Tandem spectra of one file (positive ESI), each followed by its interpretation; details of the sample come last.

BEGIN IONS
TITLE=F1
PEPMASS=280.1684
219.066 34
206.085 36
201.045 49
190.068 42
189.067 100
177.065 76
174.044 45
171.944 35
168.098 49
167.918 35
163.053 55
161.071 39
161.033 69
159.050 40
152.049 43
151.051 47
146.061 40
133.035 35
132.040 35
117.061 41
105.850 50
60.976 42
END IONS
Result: The ion is C14H22N3O3+. Much of the strong signal is not assigned to this ion. RT 2.8 min.

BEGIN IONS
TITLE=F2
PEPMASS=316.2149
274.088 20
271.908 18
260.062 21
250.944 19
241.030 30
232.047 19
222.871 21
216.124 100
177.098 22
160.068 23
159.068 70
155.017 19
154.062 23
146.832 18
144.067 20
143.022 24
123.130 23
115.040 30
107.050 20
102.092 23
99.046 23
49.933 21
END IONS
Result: Best ion formula, uncertain: C16H30NO5+. A better scan would help confirm this. RT 2.8 min.

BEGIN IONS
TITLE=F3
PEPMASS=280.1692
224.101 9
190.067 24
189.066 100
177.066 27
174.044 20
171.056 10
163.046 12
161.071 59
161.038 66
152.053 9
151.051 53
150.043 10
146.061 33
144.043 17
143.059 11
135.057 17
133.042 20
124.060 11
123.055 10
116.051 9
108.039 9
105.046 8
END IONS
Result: Tentatively CC(C)(C)NCC(O)COc1cccc2nc(O)[nH]c12 (C14H21N3O3, [M+H]+). Much of the strong signal is not assigned to this ion. RT 2.9 min.

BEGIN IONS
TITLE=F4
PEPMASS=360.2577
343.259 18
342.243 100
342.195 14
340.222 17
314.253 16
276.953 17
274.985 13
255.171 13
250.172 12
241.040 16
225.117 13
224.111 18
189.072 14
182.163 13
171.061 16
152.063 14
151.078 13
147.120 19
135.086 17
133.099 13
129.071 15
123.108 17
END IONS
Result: Losses from the precursor: H2O to 342.243, CH2O2 to 314.253. The ion is C22H34NO3+. A better scan would help confirm this. Much of the strong signal is not assigned to this ion. RT 2.9 min.

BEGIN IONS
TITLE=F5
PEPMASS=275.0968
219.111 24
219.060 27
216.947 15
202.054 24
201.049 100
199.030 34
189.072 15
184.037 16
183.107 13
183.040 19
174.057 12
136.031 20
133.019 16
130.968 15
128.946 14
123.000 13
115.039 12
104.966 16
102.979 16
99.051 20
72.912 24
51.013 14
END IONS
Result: Best ion formula, uncertain: C14H16N2O2P+. Much of the strong signal is not assigned to this ion. RT 3.1 min.

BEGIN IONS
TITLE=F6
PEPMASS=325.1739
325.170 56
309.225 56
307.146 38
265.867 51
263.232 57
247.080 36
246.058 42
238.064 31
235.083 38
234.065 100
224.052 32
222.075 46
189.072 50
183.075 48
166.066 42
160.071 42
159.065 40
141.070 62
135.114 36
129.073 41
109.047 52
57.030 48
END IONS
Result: Best ion formula, uncertain: C20H22FN2O+. Much of the strong signal is not assigned to this ion. RT 3.1 min.

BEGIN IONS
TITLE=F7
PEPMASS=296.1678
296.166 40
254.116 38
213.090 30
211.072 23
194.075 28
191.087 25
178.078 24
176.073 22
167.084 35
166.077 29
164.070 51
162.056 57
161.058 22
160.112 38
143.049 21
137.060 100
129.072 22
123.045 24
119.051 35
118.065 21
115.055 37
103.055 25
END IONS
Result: Tentatively SKF-77, C=CCN1CCc2cc(O)c(O)cc2C(c2ccccc2)C1 (C19H21NO2, [M+H]+). Likely class: Benzazepines. RT 3.2 min.
Candidates for C19H21NO2 [M+H]+, with the chance of each: SKF-77, C=CCN1CCc2cc(O)c(O)cc2C(c2ccccc2)C1 (0.58) | none of these (0.42)

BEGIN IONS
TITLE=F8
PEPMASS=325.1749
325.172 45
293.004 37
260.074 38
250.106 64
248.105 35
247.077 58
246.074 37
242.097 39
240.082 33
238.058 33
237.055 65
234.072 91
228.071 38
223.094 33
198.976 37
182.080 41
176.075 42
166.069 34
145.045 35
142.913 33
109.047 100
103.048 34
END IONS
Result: Best ion formula, uncertain: C20H22FN2O+. A better scan would help confirm this. Much of the strong signal is not assigned to this ion. RT 3.3 min.

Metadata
Acquired on: maXis
Dose: 10 µM
Run type: standard
Extract: methanol
Project: NIH Pharmacologically Active Library
